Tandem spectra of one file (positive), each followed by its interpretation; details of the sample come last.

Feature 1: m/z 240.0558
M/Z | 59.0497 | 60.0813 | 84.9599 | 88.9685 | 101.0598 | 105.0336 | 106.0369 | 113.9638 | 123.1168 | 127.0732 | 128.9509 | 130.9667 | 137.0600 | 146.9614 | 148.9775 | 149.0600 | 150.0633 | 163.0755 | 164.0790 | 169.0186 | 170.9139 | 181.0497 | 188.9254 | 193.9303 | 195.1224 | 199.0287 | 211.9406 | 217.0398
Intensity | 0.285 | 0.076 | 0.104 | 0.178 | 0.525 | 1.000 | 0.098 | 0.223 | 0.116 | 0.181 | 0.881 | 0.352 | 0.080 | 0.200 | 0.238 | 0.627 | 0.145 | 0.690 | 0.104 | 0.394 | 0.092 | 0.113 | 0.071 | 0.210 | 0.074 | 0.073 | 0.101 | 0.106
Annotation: Probably not a sample metabolite as such: iron adduct ion, FeC9H16N2O2+. (p = 0.90). Retention 32 s.

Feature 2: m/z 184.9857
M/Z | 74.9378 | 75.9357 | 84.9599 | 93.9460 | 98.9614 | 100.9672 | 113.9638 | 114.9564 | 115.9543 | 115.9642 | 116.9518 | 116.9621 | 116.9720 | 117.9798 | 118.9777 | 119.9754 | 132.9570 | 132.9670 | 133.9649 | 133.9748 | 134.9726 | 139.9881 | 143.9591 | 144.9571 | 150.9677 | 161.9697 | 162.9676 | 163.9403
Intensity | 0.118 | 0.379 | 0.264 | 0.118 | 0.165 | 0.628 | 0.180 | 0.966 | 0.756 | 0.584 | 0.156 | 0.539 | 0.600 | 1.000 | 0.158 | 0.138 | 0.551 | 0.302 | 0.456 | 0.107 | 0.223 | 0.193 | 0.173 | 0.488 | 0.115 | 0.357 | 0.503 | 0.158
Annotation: Likely inorganic or metal-containing ion. (p = 0.80). Retention 12 s.

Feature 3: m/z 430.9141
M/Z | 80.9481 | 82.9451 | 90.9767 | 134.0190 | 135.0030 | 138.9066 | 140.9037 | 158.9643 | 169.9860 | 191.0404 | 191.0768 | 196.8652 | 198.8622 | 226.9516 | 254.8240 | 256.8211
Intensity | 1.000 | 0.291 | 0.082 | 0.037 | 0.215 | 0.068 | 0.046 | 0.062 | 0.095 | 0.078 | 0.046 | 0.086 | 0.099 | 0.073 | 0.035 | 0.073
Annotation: Likely inorganic or metal-containing ion. (p = 0.80). Retention 15 s.

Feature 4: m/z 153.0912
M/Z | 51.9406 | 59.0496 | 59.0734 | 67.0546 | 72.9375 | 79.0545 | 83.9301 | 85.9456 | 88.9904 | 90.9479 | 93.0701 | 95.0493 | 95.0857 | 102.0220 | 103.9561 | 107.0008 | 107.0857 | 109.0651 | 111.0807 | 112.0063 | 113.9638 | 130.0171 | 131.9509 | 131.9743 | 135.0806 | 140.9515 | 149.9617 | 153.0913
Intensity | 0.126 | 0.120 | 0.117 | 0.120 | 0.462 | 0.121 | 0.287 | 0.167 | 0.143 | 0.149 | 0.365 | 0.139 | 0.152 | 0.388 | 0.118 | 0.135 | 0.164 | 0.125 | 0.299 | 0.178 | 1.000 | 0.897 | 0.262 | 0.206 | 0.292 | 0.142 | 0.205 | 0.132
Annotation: Likely formula C9H12O2 ([M+H]+, ion C9H13O2+). Much of the strong signal is not assigned to this ion. Retention 88 s.

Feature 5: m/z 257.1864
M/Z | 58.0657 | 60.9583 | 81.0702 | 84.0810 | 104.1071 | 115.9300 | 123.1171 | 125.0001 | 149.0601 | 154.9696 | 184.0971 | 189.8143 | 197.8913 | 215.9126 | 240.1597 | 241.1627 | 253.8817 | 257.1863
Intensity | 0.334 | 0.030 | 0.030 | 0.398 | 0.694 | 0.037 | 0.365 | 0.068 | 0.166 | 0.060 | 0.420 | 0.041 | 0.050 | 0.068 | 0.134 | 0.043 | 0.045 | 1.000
ion | C3H8N+ | - | C6H9+ | C5H10N+ | C5H14NO+ | - | C9H15+ | - | - | - | C9H14NO3+ loss of C4H11N | - | - | - | C13H22NO3+ loss of NH3 | - | - | C13H25N2O3+ precursor
Annotation: [M+H]+ of C13H24N2O3; best candidate, uncertain: CC1(C)CC(NC(=O)CCC(=O)O)CC(C)(C)N1. (p = 0.66). Retention 24 s.
Possible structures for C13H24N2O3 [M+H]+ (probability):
  CC1(C)CC(NC(=O)CCC(=O)O)CC(C)(C)N1, p=0.66
  not listed, p=0.34

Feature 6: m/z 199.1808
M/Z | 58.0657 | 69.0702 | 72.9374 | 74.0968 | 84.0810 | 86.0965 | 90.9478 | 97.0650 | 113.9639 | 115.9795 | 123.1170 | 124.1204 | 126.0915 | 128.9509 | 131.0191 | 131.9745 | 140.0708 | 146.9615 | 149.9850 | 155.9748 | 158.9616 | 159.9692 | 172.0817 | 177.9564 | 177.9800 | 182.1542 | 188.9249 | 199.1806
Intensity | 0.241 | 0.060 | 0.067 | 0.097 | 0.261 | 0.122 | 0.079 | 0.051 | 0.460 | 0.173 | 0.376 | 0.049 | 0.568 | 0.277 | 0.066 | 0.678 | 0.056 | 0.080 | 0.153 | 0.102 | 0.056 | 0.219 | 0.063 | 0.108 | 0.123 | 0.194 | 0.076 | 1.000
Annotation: The ion is C11H23N2O+. Retention 22 s.

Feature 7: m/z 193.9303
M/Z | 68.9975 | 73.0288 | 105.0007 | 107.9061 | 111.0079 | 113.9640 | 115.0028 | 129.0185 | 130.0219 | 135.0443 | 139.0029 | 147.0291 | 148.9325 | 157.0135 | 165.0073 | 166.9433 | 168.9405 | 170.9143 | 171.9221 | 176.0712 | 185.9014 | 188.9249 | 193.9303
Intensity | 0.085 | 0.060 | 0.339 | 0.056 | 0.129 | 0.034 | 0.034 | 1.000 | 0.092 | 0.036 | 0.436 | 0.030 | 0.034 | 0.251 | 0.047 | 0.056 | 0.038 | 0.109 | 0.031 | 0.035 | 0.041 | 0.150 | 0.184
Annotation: No annotation. Retention 20 s.

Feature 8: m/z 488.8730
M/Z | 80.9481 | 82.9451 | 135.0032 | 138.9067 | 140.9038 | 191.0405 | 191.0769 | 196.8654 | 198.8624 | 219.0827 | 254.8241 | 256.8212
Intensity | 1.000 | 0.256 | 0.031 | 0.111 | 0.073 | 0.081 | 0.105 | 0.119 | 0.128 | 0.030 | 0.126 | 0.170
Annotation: Likely inorganic or metal-containing ion. (p = 0.80). Retention 16 s.

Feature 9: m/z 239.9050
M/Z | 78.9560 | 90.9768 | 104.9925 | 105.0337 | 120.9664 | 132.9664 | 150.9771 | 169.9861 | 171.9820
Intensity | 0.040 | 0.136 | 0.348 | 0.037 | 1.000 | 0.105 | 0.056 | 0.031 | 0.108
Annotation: Likely inorganic or metal-containing ion. (p = 0.65). Retention 14 s.

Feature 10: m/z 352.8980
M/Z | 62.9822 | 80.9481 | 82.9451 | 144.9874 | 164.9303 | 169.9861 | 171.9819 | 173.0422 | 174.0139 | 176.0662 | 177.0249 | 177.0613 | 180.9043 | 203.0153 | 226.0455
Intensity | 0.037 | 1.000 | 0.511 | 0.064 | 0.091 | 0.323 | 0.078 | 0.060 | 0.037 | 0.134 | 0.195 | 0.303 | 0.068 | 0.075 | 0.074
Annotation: Likely inorganic or metal-containing ion. This scan alone may not settle the call. (p = 0.78). Retention 15 s.

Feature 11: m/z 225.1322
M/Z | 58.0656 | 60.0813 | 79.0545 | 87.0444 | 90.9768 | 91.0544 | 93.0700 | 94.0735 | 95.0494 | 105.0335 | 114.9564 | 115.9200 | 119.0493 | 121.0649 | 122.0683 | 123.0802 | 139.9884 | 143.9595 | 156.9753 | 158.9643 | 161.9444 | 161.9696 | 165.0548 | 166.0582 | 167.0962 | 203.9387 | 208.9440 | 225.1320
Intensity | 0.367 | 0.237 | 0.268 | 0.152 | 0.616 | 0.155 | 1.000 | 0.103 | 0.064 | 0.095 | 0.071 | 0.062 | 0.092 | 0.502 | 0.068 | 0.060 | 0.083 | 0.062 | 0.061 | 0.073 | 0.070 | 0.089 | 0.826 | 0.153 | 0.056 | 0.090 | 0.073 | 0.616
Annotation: By mass alone: 123.0802 C8H11O+, 121.0649 C8H9O+, 95.0494 C6H7O+, 93.0700 C7H9+, 91.0544 C7H7+, 79.0545 C6H7+, 60.0813 C3H10N+, 58.0656 C3H8N+. Commonly read as 91.0544 (benzyl or tropylium), though other structures fit. Retention 111 s.

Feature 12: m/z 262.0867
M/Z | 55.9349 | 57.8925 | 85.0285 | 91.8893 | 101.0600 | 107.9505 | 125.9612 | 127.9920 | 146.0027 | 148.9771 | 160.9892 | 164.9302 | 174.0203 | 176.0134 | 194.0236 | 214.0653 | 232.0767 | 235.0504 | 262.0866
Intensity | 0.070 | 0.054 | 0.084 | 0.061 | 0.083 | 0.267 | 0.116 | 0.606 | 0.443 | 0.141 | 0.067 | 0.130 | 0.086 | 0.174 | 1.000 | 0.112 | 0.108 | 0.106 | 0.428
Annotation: Probably not a sample metabolite as such: iron adduct ion, FeC10H22O4+. (p = 0.89). Retention 30 s.

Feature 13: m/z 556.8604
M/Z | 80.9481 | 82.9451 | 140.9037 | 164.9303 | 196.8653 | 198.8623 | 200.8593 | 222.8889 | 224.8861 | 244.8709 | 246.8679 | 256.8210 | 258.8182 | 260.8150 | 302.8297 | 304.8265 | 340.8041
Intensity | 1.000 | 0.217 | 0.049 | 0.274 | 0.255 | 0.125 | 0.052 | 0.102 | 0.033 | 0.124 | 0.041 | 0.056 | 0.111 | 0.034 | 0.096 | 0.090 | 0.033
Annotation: Likely inorganic or metal-containing ion. (p = 0.80). Retention 16 s.

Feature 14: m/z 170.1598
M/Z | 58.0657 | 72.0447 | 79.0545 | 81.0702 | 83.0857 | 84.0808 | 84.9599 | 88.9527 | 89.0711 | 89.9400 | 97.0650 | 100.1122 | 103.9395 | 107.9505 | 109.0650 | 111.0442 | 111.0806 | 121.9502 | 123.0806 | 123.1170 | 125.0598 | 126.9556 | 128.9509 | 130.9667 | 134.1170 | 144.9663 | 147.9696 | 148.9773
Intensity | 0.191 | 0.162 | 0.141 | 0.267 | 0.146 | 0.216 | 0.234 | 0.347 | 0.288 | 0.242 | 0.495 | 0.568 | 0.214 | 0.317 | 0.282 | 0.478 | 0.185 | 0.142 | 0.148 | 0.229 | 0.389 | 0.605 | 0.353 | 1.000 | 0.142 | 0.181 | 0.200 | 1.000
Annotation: Unassigned. Retention 27 s.

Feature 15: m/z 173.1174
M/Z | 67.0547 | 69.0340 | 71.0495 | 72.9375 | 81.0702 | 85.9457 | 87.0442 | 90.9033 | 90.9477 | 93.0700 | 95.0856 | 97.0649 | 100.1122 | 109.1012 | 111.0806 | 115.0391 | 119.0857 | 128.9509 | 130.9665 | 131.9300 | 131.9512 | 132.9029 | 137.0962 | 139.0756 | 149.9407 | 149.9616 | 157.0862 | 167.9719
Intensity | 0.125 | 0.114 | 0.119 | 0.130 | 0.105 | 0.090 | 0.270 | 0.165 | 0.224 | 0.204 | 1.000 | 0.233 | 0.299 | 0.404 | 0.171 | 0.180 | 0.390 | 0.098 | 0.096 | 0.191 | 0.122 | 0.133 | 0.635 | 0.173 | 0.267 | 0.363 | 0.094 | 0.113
ion | C5H7+ | C4H5O+ | C4H7O+ | - | C6H9+ loss of C3H8O3 | - | C4H7O2+ loss of C5H10O | - | - | C7H9+ loss of C2H8O3 | C7H11+ loss of C2H6O3 | C6H9O+ loss of C3H8O2 | - | C8H13+ loss of CH2O2 + H2O | C7H11O+ loss of C2H6O2 | C5H7O3+ loss of C4H10 | C9H11+ loss of 3 H2O | - | - | - | - | - | C9H13O+ loss of 2 H2O | C8H11O2+ loss of CH6O | - | - | C8H13O3+ loss of CH4 | -
Annotation: Likely formula C9H16O3 ([M+H]+, ion C9H17O3+). (p = 0.78). Retention 103 s.

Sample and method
Sample origin: Mus musculus
Acquired on: Q Exactive
Study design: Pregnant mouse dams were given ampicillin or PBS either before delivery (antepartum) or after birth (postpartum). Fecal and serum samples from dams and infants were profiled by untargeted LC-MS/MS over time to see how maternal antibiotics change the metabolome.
Method: C18 positive mode DDA Q Exactive
Material: serum
Title: Maternal Infant Mouse Antibiotics
Tags: antibiotics, milk
MassIVE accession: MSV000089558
